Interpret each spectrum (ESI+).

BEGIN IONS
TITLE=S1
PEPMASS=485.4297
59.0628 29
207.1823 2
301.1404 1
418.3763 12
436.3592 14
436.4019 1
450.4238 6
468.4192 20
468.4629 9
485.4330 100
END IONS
Ion formula C28H57N2O4+; adduct and structure open. This ion alone may not settle the call. Retention 5.3 min.

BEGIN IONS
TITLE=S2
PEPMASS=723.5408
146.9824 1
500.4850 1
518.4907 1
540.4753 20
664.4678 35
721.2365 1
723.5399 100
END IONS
A weak lead: SM 34:2;O2, C39H77N2O6P, [M+Na]+. Retention 5.3 min.
Peak formulas, by exact mass: 723.5399: precursor; 664.4678: C36H68NNaO6P+ loss of C3H9N

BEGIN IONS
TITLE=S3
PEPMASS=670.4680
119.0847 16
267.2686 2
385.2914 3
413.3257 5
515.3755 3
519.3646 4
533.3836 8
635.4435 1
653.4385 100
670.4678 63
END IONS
Ion C40H64NO7+, likely [M+NH4]+ of C40H60O7; structure open. Retention 5.4 min.
Structure candidates for C40H60O7 [M+NH4]+, most likely first: CCCCCCCCCCCCCCCCCC(=O)OCC(O)C1OC(c2ccc(C)cc2)OC2COC(c3ccc(C)cc3)OC21 0.30; CCCCCCCCCCCCCCCCCC(=O)OCC(O)C1OC(c2ccc(C)c(C)c2)OC2COC(c3ccccc3)OC21 (in silico) 0.03; CCCCCCCCCCCCCCCC(=O)OCC(O)C1OC(c2ccc(CC)cc2)OC2COC(c3ccc(CC)cc3)OC21 (in silico) 0.03; something else 0.64
Peak formulas, by exact mass: 670.4678: precursor; 653.4385: C40H61O7+ loss of NH3; 533.3836: C32H53O6+ loss of C8H11NO; 519.3646: C31H51O6+ loss of C9H13NO; 413.3257: C24H45O5+; 119.0847: C9H11+

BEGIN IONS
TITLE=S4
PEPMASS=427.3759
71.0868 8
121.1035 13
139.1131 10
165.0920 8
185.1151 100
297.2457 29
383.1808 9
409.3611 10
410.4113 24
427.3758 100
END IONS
Ion formula C26H51O4+; adduct and structure open. A better scan would help confirm this. Retention 5.5 min.

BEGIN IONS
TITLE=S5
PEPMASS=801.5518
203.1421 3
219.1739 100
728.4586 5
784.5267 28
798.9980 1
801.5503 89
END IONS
Tentatively Irganox 3114, CC(C)(C)c1cc(Cn2c(=O)n(Cc3cc(C(C)(C)C)c(O)c(C(C)(C)C)c3)c(=O)n(Cc3cc(C(C)(C)C)c(O)c(C(C)(C)C)c3)c2=O)cc(C(C)(C)C)c1O (C48H69N3O6, [M+NH4]+). Likely class: Benzene and substituted derivatives. Retention 5.5 min.
Structure candidates for C48H69N3O6 [M+NH4]+, most likely first: Irganox 3114, CC(C)(C)c1cc(Cn2c(=O)n(Cc3cc(C(C)(C)C)c(O)c(C(C)(C)C)c3)c(=O)n(Cc3cc(C(C)(C)C)c(O)c(C(C)(C)C)c3)c2=O)cc(C(C)(C)C)c1O 0.66; something else 0.34
Peak formulas, by exact mass: 801.5503: precursor; 784.5267: C48H70N3O6+ loss of NH3; 728.4586: C44H62N3O6+ loss of C4H11N; 219.1739: C15H23O+

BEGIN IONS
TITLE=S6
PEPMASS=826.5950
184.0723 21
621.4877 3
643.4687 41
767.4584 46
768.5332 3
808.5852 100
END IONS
A weak lead: PC 38:4;O, C46H84NO9P, [M+H]+. A better scan would help confirm this. Retention 5.5 min.
Peak formulas, by exact mass: 808.5852: C46H83NO8P+ loss of H2O; 643.4687: C36H68O7P+ loss of C10H17NO2; 184.0723: C5H15NO4P+

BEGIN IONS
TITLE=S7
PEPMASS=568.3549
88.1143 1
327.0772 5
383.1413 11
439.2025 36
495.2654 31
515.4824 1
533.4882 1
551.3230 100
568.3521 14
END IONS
Ion C34H51NO4P+, likely [M+NH4]+ of C34H47O4P; structure open. Retention 5.6 min.

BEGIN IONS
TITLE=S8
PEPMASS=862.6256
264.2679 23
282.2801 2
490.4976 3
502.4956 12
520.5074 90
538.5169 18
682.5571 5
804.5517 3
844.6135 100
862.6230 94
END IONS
A weak lead: Hex2Cer 34:1;O2, C46H87NO13, [M+H]+. Retention 5.9 min.
Peak formulas, by exact mass: 862.6230: precursor; 844.6135: C46H86NO12+ loss of H2O; 682.5571: C40H76NO7+ loss of C6H12O6; 538.5169: C34H68NO3+; 520.5074: C34H66NO2+; 502.4956: C34H64NO+; 264.2679: C18H34N+

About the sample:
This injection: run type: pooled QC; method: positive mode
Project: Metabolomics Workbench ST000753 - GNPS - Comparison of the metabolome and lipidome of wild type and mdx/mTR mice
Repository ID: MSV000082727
